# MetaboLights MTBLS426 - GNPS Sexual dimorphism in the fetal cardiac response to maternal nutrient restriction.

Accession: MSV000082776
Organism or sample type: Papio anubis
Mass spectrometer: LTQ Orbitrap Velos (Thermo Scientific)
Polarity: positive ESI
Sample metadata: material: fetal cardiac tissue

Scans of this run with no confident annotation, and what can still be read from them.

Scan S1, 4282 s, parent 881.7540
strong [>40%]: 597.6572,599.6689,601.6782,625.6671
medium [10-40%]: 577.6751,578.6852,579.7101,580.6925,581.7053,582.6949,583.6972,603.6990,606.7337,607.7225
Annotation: The ion is C55H102NaO6+. This scan alone may not settle the call.

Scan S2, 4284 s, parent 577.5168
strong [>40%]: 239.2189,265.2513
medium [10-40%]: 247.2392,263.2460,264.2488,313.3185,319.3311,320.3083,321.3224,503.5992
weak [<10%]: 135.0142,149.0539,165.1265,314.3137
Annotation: Ion formula probably C37H69O4+.

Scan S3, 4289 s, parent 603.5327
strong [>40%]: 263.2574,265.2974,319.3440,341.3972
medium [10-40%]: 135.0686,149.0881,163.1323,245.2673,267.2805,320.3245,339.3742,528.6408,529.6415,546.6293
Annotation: Ion formula probably C39H71O4+. Some main peaks are unassigned, so the spectrum may be mixed.

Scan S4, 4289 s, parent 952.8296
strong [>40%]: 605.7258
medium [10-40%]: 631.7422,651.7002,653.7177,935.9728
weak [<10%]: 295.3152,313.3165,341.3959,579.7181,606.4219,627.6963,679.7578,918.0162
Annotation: Ion formula probably C61H110NO6+.

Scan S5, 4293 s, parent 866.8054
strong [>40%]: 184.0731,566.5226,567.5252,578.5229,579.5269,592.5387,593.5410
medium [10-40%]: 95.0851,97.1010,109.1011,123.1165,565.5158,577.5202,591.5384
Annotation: By mass alone: 123.1165 C9H15+, 109.1011 C8H13+, 95.0851 C7H11+.

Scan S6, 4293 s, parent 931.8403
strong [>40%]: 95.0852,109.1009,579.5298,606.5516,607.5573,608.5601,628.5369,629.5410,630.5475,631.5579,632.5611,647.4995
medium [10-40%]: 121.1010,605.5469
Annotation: Ion formula probably C58H111N2O6+. This ion alone may not settle the call.

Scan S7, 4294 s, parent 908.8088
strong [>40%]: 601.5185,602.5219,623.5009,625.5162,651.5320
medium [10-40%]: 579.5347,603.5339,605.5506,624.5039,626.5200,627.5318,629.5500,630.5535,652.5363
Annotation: Ion formula probably C59H106NO5+. This ion alone may not settle the call.

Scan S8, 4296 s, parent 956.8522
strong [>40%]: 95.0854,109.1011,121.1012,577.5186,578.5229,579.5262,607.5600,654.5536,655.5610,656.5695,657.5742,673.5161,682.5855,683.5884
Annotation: Ion formula probably C61H112NO6+. The selected precursor is its M+2 isotope peak.

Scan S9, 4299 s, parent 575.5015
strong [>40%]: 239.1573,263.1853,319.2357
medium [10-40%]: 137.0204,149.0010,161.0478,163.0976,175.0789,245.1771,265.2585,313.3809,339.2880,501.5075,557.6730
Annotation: The ion is C37H67O4+. This scan alone may not settle the call. Some main peaks are unassigned, so the spectrum may be mixed.

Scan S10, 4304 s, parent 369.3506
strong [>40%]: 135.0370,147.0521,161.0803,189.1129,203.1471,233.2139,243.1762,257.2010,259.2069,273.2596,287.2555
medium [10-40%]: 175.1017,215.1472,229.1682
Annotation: The ion is C27H45+. This scan alone may not settle the call. Some main peaks are unassigned, so the spectrum may be mixed.

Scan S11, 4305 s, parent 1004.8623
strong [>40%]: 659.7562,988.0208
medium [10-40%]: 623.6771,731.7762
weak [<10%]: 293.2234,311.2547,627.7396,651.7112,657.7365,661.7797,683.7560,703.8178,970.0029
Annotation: Ion formula probably C65H114NO6+.

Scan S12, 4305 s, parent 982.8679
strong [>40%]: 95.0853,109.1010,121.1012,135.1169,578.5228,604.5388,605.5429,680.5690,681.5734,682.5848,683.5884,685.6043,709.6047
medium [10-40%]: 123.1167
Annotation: The ion is C63H114NO6+. Class: Glycerolipids. The selected precursor is its M+2 isotope peak.

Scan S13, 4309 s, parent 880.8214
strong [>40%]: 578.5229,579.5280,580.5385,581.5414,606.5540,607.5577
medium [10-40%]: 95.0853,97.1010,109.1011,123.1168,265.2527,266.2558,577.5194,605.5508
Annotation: By mass alone: 109.1011 C8H13+, 97.1010 C7H13+, 95.0853 C7H11+.

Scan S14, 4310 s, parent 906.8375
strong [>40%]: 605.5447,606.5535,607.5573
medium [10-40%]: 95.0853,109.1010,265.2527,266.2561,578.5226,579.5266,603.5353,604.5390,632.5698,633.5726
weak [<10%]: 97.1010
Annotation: Ion formula probably C57H110NO6+. The selected precursor is its M+2 isotope peak.

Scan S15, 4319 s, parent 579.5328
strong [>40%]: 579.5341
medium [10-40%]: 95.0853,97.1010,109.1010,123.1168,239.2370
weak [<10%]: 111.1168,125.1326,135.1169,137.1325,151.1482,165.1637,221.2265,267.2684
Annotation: Fragments: 109.1010 C8H13+, 95.0853 C7H11+. Ion formula probably C37H71O4+.

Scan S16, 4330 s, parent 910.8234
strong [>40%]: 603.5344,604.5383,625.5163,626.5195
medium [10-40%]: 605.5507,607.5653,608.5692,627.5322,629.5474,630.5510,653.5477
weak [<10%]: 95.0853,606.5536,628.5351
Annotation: By mass alone: 95.0853 C7H11+.

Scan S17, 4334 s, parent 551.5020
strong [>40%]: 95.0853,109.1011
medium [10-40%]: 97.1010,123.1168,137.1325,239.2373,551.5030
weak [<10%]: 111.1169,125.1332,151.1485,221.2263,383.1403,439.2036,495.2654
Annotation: Fragments: 239.2373 C16H31O+, 137.1325 C10H17+, 123.1168 C9H15+, 109.1011 C8H13+, 97.1010 C7H13+, 95.0853 C7H11+. The ion is C35H67O4+. Class: Glycerolipids.

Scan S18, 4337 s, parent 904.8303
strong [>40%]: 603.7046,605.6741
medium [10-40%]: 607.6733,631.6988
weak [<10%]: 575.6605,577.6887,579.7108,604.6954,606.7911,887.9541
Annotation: Ion formula probably C57H110NO6+.

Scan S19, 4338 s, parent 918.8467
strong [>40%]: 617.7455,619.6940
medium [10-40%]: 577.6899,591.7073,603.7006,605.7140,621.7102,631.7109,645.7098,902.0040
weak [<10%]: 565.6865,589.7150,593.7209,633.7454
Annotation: Ion formula probably C58H112NO6+.

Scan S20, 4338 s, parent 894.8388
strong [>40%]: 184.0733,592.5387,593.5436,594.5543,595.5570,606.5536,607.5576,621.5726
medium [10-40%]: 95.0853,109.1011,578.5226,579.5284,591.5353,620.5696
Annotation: By mass alone: 109.1011 C8H13+, 95.0853 C7H11+.

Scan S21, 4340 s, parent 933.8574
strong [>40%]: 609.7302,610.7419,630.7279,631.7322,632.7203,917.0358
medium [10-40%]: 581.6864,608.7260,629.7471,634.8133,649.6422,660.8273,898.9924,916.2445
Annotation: Ion formula probably C58H113N2O6+. This ion alone may not settle the call.

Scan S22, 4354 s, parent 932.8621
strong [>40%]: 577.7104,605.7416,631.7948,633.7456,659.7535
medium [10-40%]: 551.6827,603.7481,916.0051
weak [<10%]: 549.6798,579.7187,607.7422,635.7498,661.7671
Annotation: Ion formula probably C59H114NO6+.

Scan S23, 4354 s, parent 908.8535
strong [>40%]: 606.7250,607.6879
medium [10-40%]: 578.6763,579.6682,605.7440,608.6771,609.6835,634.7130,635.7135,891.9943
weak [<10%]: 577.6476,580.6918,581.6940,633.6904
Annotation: Ion formula probably C57H112NO6+. The selected precursor is its M+2 isotope peak.

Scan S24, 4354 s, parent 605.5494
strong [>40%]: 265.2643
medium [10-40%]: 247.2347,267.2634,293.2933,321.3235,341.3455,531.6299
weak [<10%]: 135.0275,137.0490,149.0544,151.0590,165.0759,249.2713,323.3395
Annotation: The ion is C39H73O4+. This scan alone may not settle the call. Some main peaks are unassigned, so the spectrum may be mixed.

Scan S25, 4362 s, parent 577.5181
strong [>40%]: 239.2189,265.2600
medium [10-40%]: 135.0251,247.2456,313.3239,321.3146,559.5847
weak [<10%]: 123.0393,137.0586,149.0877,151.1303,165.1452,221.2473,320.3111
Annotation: The ion is C37H69O4+. This scan alone may not settle the call. Some main peaks are unassigned, so the spectrum may be mixed.

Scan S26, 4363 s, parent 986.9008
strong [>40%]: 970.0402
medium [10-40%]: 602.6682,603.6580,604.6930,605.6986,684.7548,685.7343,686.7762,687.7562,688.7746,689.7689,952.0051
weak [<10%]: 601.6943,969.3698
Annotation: Ion formula probably C63H118NO6+. The selected precursor is its M+2 isotope peak.

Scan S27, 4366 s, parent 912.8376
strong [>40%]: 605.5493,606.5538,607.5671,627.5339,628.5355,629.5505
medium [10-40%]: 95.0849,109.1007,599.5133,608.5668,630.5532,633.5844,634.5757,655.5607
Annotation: C59H110NO5+; most likely C59H106O5 as [M+NH4]+. No structure assigned. This scan alone may not settle the call.

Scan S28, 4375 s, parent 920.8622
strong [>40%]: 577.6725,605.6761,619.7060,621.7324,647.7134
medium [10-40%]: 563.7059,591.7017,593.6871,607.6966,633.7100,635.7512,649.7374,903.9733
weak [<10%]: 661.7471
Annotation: Ion formula probably C58H114NO6+.

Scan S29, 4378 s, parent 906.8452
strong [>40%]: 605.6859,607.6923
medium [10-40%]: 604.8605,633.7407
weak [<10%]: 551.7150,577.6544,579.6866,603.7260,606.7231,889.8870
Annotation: Ion formula probably C57H112NO6+.
